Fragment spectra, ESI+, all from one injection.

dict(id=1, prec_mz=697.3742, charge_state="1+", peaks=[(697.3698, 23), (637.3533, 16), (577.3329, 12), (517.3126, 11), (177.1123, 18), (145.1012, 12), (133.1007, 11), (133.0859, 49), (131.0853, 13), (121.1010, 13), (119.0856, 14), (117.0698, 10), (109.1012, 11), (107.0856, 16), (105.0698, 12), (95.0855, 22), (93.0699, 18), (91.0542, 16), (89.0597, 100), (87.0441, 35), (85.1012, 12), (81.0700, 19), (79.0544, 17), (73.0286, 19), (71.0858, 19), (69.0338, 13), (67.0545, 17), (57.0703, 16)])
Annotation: Losses from the precursor: C2H4O2 to 637.3533, C6H12O6 to 517.3126. Fragments with one fitting formula: 145.1012 C11H13+, 131.0853 C10H11+, 121.1010 C9H13+, 119.0856 C9H11+, 117.0698 C9H9+, 109.1012 C8H13+, 107.0856 C8H11+, 105.0698 C8H9+, 95.0855 C7H11+, 93.0699 C7H9+, 91.0542 C7H7+, 89.0597 C4H9O2+, 87.0441 C4H7O2+, 85.1012 C6H13+, 81.0700 C6H9+, 79.0544 C6H7+, 73.0286 C3H5O2+, 71.0858 C5H11+, 69.0338 C4H5O+, 67.0545 C5H7+, 57.0703 C4H9+. Ranked ion formulas (unconfirmed): C31H57N2O15+ (100% of fragment height). tR 6.9 min.

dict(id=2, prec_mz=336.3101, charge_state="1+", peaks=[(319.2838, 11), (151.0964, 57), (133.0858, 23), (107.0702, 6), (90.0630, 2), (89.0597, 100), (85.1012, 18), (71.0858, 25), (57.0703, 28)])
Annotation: [M+NH4]+ of C18H38O4; probably Triethylene Glycol Monododecyl Ether, CCCCCCCCCCCCOCCOCCOCCO or a near isomer. Likely class: Organooxygen compounds. Confidence 0.79. tR 7.0 min.
Annotated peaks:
- 57.0703 C4H9+
- 71.0858 C5H11+
- 85.1012 C6H13+
- 107.0702 C4H11O3+
- 151.0964 C6H15O4+
- 319.2838 C18H39O4+ (loss of NH3)
Chance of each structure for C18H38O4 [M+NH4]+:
- 0.79 Triethylene Glycol Monododecyl Ether, CCCCCCCCCCCCOCCOCCOCCO
- 0.03 2-[2-[2-(10-methylundecoxy)ethoxy]ethoxy]ethanol, CC(C)CCCCCCCCCOCCOCCOCCO
- 0.18 none of these

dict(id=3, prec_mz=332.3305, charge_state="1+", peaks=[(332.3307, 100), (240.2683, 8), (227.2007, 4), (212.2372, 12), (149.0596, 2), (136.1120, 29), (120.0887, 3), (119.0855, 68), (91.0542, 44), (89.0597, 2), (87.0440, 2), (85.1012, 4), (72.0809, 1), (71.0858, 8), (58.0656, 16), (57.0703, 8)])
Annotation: Best ion formula, uncertain: C23H42N+. Confidence 0.79. tR 7.0 min.
Annotated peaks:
- 57.0703 C4H9+
- 58.0656 C3H8N+
- 71.0858 C5H11+
- 85.1012 C6H13+
- 91.0542 C7H7+
- 119.0855 C9H11+
- 136.1120 C9H14N+
- 212.2372 C14H30N+
- 240.2683 C16H34N+ (loss of C7H8)
- 332.3307 C23H42N+ (precursor)
Chance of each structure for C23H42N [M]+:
- 0.27 dodecyl-[(4-ethylphenyl)methyl]-dimethylazanium, CCCCCCCCCCCC[N+](C)(C)Cc1ccc(CC)cc1
- 0.08 Benzyl-dimethyl-tetradecylammonium, CCCCCCCCCCCCCC[N+](C)(C)Cc1ccccc1
- 0.06 dodecyl-dimethyl-(1-phenylpropan-2-yl)azanium, CCCCCCCCCCCC[N+](C)(C)C(C)Cc1ccccc1
- 0.59 none of these

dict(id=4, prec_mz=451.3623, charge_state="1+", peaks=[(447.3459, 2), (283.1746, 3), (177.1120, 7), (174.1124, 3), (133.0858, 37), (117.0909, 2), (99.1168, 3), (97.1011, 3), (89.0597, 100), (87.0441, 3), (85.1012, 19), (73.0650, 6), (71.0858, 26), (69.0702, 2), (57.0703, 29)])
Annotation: [M+H]+ of C24H50O7; a weak lead is Hexaethylene glycol monododecyl ether, CCCCCCCCCCCCOCCOCCOCCOCCOCCOCCO or something close to it. Likely class: Organooxygen compounds. Confidence 0.54. tR 7.0 min.
Annotated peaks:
- 57.0703 C4H9+
- 71.0858 C5H11+
- 73.0650 C4H9O+
- 85.1012 C6H13+
Chance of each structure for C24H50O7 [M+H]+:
- 0.54 Hexaethylene glycol monododecyl ether, CCCCCCCCCCCCOCCOCCOCCOCCOCCOCCO
- 0.46 none of these

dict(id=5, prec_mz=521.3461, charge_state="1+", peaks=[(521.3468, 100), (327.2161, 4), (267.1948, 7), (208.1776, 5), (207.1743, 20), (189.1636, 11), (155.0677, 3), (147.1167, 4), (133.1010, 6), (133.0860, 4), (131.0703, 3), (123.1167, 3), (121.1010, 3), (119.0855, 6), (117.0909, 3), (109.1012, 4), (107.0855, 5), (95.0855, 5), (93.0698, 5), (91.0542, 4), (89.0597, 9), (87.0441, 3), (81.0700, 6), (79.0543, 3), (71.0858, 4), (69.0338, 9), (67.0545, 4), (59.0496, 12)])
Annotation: Ranked ion formulas (unconfirmed): C30H49O7+ (96% of fragment height). The first would be C30H48O7 as [M+H]+. If C30H49O7+: fragment formulas: 327.2161 C18H31O5+, 267.1948 C16H27O3+, 207.1743 C14H23O+, 189.1636 C14H21+, 147.1167 C11H15+, 131.0703 C6H11O3+, 123.1167 C9H15+, 121.1010 C9H13+, 119.0855 C9H11+, 117.0909 C6H13O2+, 109.1012 C8H13+, 107.0855 C8H11+, 95.0855 C7H11+, 93.0698 C7H9+, 91.0542 C7H7+, 87.0441 C4H7O2+, 81.0700 C6H9+, 79.0543 C6H7+, 71.0858 C5H11+, 69.0338 C4H5O+, 67.0545 C5H7+, 59.0496 C3H7O+. tR 7.0 min.

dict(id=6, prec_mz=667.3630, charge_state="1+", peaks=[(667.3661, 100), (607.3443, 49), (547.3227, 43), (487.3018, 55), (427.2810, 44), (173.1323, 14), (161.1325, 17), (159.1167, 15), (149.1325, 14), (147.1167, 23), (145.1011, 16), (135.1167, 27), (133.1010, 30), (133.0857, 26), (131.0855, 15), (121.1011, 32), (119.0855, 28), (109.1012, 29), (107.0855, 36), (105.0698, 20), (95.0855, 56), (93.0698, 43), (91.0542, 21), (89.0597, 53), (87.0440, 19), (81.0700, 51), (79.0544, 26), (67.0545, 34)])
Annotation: Losses from the precursor: C2H4O2 to 607.3443, C6H12O6 to 487.3018. Fragments with one fitting formula: 173.1323 C13H17+, 161.1325 C12H17+, 159.1167 C12H15+, 149.1325 C11H17+, 147.1167 C11H15+, 145.1011 C11H13+, 135.1167 C10H15+, 131.0855 C10H11+, 121.1011 C9H13+, 119.0855 C9H11+, 109.1012 C8H13+, 107.0855 C8H11+, 105.0698 C8H9+, 95.0855 C7H11+, 93.0698 C7H9+, 91.0542 C7H7+, 89.0597 C4H9O2+, 87.0440 C4H7O2+, 81.0700 C6H9+, 79.0544 C6H7+, 67.0545 C5H7+. Ranked ion formulas (unconfirmed): C30H55N2O14+ (100% of fragment height). tR 7.0 min.

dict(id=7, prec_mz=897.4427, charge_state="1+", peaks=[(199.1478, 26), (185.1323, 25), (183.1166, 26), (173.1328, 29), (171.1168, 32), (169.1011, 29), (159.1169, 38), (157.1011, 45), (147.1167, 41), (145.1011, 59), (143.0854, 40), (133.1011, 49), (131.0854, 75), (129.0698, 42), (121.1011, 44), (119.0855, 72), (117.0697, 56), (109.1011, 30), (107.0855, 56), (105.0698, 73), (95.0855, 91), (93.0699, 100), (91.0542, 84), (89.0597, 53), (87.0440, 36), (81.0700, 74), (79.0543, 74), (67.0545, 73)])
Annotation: Fragments with one fitting formula: 173.1328 C13H17+, 171.1168 C13H15+, 169.1011 C13H13+, 159.1169 C12H15+, 157.1011 C12H13+, 147.1167 C11H15+, 145.1011 C11H13+, 143.0854 C11H11+, 131.0854 C10H11+, 129.0698 C10H9+, 121.1011 C9H13+, 119.0855 C9H11+, 117.0697 C9H9+, 109.1011 C8H13+, 107.0855 C8H11+, 105.0698 C8H9+, 95.0855 C7H11+, 93.0699 C7H9+, 91.0542 C7H7+, 89.0597 C4H9O2+, 87.0440 C4H7O2+, 81.0700 C6H9+, 79.0543 C6H7+, 67.0545 C5H7+. tR 6.9 min.

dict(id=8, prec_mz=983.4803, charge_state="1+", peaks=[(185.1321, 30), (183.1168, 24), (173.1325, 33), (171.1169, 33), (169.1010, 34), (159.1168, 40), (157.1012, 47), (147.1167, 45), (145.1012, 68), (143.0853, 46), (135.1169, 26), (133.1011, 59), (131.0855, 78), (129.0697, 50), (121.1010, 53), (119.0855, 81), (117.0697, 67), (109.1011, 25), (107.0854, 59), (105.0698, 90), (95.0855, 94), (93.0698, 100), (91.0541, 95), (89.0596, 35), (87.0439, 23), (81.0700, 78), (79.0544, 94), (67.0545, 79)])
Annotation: Fragments with one fitting formula: 173.1325 C13H17+, 171.1169 C13H15+, 169.1010 C13H13+, 159.1168 C12H15+, 157.1012 C12H13+, 147.1167 C11H15+, 145.1012 C11H13+, 143.0853 C11H11+, 135.1169 C10H15+, 131.0855 C10H11+, 129.0697 C10H9+, 121.1010 C9H13+, 119.0855 C9H11+, 117.0697 C9H9+, 109.1011 C8H13+, 107.0854 C8H11+, 105.0698 C8H9+, 95.0855 C7H11+, 93.0698 C7H9+, 91.0541 C7H7+, 89.0596 C4H9O2+, 87.0439 C4H7O2+, 81.0700 C6H9+, 79.0544 C6H7+, 67.0545 C5H7+. tR 7.0 min.

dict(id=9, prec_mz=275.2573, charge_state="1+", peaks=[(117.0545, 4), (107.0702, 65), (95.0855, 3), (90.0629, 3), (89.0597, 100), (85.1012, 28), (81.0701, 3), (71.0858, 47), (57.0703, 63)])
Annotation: [M+H]+ of C16H34O3; probably 2-(2-dodecoxyethoxy)ethanol, CCCCCCCCCCCCOCCOCCO or a near isomer. Likely class: Organooxygen compounds. Confidence 0.77. tR 7.0 min.
Annotated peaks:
- 57.0703 C4H9+
- 71.0858 C5H11+
- 85.1012 C6H13+
- 107.0702 C4H11O3+
Chance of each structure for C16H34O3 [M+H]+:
- 0.77 2-(2-dodecoxyethoxy)ethanol, CCCCCCCCCCCCOCCOCCO
- 0.23 none of these

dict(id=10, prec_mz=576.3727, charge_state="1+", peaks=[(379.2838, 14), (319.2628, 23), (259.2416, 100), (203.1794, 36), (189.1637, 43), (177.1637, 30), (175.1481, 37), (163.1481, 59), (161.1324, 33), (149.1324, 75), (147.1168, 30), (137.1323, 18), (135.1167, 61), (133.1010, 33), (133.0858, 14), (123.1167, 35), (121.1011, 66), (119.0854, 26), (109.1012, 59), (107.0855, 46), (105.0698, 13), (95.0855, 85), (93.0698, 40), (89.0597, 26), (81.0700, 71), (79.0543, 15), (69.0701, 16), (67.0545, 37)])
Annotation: Ion C29H54NO10+, likely [M+NH4]+ of C29H50O10; structure open. Confidence 0.77. tR 7.0 min.
Annotated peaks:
- 67.0545 C5H7+
- 69.0701 C5H9+
- 79.0543 C6H7+
- 81.0700 C6H9+
- 89.0597 C4H9O2+
- 93.0698 C7H9+
- 95.0855 C7H11+
- 105.0698 C8H9+
- 107.0855 C8H11+
- 109.1012 C8H13+
- 119.0854 C9H11+
- 121.1011 C9H13+
- 123.1167 C9H15+
- 135.1167 C10H15+
- 137.1323 C10H17+
- 147.1168 C11H15+
- 149.1324 C11H17+
- 161.1324 C12H17+
- 163.1481 C12H19+
- 175.1481 C13H19+
- 177.1637 C13H21+
- 189.1637 C14H21+
- 203.1794 C15H23+
- 259.2416 C19H31+
- 319.2628 C21H35O2+
- 379.2838 C23H39O4+

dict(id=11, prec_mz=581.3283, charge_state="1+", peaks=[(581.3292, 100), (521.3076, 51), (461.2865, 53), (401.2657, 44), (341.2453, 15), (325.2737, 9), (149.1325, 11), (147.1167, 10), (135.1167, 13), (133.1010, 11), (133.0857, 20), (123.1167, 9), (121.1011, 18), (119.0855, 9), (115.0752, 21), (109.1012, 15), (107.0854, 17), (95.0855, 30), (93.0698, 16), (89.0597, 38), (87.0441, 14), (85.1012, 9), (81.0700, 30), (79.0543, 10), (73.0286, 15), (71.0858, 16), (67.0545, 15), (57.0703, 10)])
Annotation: Ion C29H50NaO10+, likely [M+Na]+ of C29H50O10; structure open. This ion alone may not settle the call. Confidence 0.72. tR 7.0 min.
Annotated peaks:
- 57.0703 C4H9+
- 67.0545 C5H7+
- 71.0858 C5H11+
- 73.0286 C3H5O2+
- 79.0543 C6H7+
- 81.0700 C6H9+
- 85.1012 C6H13+
- 87.0441 C4H7O2+
- 89.0597 C4H9O2+
- 93.0698 C7H9+
- 95.0855 C7H11+
- 107.0854 C8H11+
- 109.1012 C8H13+
- 115.0752 C6H11O2+
- 119.0855 C9H11+
- 121.1011 C9H13+
- 123.1167 C9H15+
- 135.1167 C10H15+
- 147.1167 C11H15+
- 149.1325 C11H17+
- 325.2737 C20H37O3+
- 341.2453 C21H34NaO2+
- 401.2657 C23H38NaO4+
- 461.2865 C25H42NaO6+
- 521.3076 C27H46NaO8+ (loss of C2H4O2)
- 581.3292 C29H50NaO10+ (precursor)

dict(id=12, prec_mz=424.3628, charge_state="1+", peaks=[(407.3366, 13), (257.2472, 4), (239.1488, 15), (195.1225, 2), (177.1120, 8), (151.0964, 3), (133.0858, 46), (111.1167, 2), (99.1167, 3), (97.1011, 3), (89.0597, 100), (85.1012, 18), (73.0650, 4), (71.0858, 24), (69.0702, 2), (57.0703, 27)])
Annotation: [M+NH4]+ of C22H46O6; a weak lead is Laureth-5, CCCCCCCCCCCCOCCOCCOCCOCCOCCO or something close to it. Confidence 0.69. tR 6.9 min.
Annotated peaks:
- 57.0703 C4H9+
- 71.0858 C5H11+
- 73.0650 C4H9O+
- 85.1012 C6H13+
- 239.1488 C10H23O6+
- 407.3366 C22H47O6+ (loss of NH3)
Chance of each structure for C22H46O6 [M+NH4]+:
- 0.69 Laureth-5, CCCCCCCCCCCCOCCOCCOCCOCCOCCO
- 0.07 CCCCCC(C)CCCCCOCCOCCOCCOCCOCCO
- 0.06 CCCCCCCCC(C)CCOCCOCCOCCOCCOCCO
- 0.03 CCCCCCC(C)CCCCOCCOCCOCCOCCOCCO
- 0.15 none of these

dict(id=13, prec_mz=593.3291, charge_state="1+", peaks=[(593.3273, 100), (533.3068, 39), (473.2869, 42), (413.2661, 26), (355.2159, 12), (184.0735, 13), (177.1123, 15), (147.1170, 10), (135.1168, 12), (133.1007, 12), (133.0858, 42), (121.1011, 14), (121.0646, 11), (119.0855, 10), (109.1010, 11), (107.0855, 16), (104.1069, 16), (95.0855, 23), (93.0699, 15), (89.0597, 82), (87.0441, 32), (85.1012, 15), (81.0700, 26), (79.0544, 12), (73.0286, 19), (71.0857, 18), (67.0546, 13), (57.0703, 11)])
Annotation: Losses from the precursor: C2H4O2 to 533.3068, C6H12O6 to 413.2661. Fragments with one fitting formula: 147.1170 C11H15+, 135.1168 C10H15+, 121.1011 C9H13+, 121.0646 C8H9O+, 119.0855 C9H11+, 109.1010 C8H13+, 107.0855 C8H11+, 104.1069 C5H14NO+, 95.0855 C7H11+, 93.0699 C7H9+, 89.0597 C4H9O2+, 87.0441 C4H7O2+, 85.1012 C6H13+, 81.0700 C6H9+, 79.0544 C6H7+, 73.0286 C3H5O2+, 71.0857 C5H11+, 67.0546 C5H7+, 57.0703 C4H9+. tR 7.0 min.

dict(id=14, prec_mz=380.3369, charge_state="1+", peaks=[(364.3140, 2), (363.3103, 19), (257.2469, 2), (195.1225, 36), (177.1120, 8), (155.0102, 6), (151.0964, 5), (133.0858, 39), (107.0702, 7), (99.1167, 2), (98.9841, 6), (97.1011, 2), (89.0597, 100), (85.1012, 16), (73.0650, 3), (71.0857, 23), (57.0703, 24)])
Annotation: [M+NH4]+ of C20H42O5; probably 3,6,9,12-Tetraoxatetracosan-1-ol, CCCCCCCCCCCCOCCOCCOCCOCCO or a near isomer. Likely class: Organooxygen compounds. Confidence 0.80. tR 7.0 min.
Annotated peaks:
- 57.0703 C4H9+
- 71.0857 C5H11+
- 85.1012 C6H13+
- 107.0702 C4H11O3+
- 151.0964 C6H15O4+
- 195.1225 C8H19O5+
- 363.3103 C20H43O5+ (loss of NH3)
Chance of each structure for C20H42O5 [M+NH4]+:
- 0.80 3,6,9,12-Tetraoxatetracosan-1-ol, CCCCCCCCCCCCOCCOCCOCCOCCO
- 0.05 2-[2-[2-[2-(5-methylundecoxy)ethoxy]ethoxy]ethoxy]ethanol, CCCCCCC(C)CCCCOCCOCCOCCOCCO
- 0.15 none of these

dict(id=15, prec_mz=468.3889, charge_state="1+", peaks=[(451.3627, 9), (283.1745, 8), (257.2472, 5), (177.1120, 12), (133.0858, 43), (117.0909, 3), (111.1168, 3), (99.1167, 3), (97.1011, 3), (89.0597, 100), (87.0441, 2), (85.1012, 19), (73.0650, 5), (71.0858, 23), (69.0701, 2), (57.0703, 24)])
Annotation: [M+NH4]+ of C24H50O7; a weak lead is Hexaethylene glycol monododecyl ether, CCCCCCCCCCCCOCCOCCOCCOCCOCCOCCO or something close to it. Likely class: Organooxygen compounds. Confidence 0.57. tR 6.9 min.
Annotated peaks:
- 57.0703 C4H9+
- 71.0858 C5H11+
- 73.0650 C4H9O+
- 85.1012 C6H13+
- 257.2472 C16H33O2+
- 283.1745 C12H27O7+
- 451.3627 C24H51O7+ (loss of NH3)
Chance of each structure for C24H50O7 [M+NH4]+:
- 0.57 Hexaethylene glycol monododecyl ether, CCCCCCCCCCCCOCCOCCOCCOCCOCCOCCO
- 0.43 none of these

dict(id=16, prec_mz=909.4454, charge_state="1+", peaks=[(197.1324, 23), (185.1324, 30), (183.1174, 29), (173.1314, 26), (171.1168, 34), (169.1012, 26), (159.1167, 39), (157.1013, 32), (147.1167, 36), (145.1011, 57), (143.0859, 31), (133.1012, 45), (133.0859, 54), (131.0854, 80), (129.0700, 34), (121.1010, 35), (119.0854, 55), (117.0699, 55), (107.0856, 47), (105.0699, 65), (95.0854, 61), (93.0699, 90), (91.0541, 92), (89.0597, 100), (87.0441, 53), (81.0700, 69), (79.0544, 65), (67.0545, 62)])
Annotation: Fragments with one fitting formula: 171.1168 C13H15+, 169.1012 C13H13+, 159.1167 C12H15+, 157.1013 C12H13+, 147.1167 C11H15+, 145.1011 C11H13+, 143.0859 C11H11+, 131.0854 C10H11+, 129.0700 C10H9+, 121.1010 C9H13+, 119.0854 C9H11+, 117.0699 C9H9+, 107.0856 C8H11+, 105.0699 C8H9+, 95.0854 C7H11+, 93.0699 C7H9+, 91.0541 C7H7+, 89.0597 C4H9O2+, 87.0441 C4H7O2+, 81.0700 C6H9+, 79.0544 C6H7+, 67.0545 C5H7+. tR 6.9 min.

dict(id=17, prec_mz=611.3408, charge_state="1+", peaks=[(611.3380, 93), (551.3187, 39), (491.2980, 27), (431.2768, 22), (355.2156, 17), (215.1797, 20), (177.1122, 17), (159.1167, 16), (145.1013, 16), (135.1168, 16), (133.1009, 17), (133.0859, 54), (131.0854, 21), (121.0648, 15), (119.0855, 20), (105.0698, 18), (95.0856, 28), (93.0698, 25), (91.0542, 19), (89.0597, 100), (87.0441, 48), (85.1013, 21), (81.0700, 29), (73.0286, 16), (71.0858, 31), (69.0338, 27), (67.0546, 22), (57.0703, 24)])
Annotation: Losses from the precursor: C2H4O2 to 551.3187, C6H12O6 to 431.2768. Ranked ion formulas (unconfirmed): C32H51O11+ (96% of fragment height). If C32H51O11+: main product ions: 551.3187 C30H47O9+, 491.2980 C28H43O7+, 215.1797 C16H23+, 177.1122 C8H17O4+, 159.1167 C12H15+, 145.1013 C11H13+, 135.1168 C10H15+, 131.0854 C10H11+, 121.0648 C8H9O+, 119.0855 C9H11+, 105.0698 C8H9+, 95.0856 C7H11+, 93.0698 C7H9+, 91.0542 C7H7+, 89.0597 C4H9O2+, 87.0441 C4H7O2+, 85.1013 C6H13+, 81.0700 C6H9+, 73.0286 C3H5O2+, 71.0858 C5H11+, 69.0338 C4H5O+, 67.0546 C5H7+, 57.0703 C4H9+. tR 7.0 min.

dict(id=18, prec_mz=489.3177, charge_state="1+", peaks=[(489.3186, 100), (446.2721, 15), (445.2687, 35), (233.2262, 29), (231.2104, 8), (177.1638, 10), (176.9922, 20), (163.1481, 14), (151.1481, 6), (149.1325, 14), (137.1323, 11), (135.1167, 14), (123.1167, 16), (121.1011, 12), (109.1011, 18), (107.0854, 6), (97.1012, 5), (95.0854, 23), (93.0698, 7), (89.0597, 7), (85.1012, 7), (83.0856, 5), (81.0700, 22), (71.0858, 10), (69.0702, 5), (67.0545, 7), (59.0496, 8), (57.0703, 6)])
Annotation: Ion C24H50KO7+, likely [M+K]+ of C24H50O7; structure open. Likely class: Organooxygen compounds. This ion alone may not settle the call. Confidence 0.88. tR 7.0 min.
Annotated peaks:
- 57.0703 C4H9+
- 59.0496 C3H7O+
- 67.0545 C5H7+
- 69.0702 C5H9+
- 71.0858 C5H11+
- 81.0700 C6H9+
- 83.0856 C6H11+
- 85.1012 C6H13+
- 93.0698 C7H9+
- 95.0854 C7H11+
- 97.1012 C7H13+
- 107.0854 C8H11+
- 109.1011 C8H13+
- 121.1011 C9H13+
- 123.1167 C9H15+
- 135.1167 C10H15+
- 137.1323 C10H17+
- 149.1325 C11H17+
- 151.1481 C11H19+
- 163.1481 C12H19+
- 177.1638 C13H21+
- 231.2104 C17H27+
- 233.2262 C17H29+
- 489.3186 C24H50KO7+ (precursor)

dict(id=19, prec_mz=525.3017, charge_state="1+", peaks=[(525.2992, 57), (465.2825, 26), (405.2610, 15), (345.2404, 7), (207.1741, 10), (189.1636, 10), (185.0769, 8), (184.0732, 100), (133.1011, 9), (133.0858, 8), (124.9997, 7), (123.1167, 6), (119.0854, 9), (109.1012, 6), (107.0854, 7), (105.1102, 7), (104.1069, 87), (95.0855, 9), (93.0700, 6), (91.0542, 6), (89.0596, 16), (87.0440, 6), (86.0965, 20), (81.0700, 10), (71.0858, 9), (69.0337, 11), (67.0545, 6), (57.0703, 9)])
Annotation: Losses from the precursor: C2H4O2 to 465.2825. Fragments with one fitting formula: 123.1167 C9H15+, 119.0854 C9H11+, 109.1012 C8H13+, 107.0854 C8H11+, 104.1069 C5H14NO+, 95.0855 C7H11+, 93.0700 C7H9+, 91.0542 C7H7+, 89.0596 C4H9O2+, 87.0440 C4H7O2+, 86.0965 C5H12N+, 81.0700 C6H9+, 71.0858 C5H11+, 69.0337 C4H5O+, 67.0545 C5H7+, 57.0703 C4H9+. tR 7.0 min.

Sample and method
Organism: Homo sapiens
Mass spectrometer: Q Exactive
Study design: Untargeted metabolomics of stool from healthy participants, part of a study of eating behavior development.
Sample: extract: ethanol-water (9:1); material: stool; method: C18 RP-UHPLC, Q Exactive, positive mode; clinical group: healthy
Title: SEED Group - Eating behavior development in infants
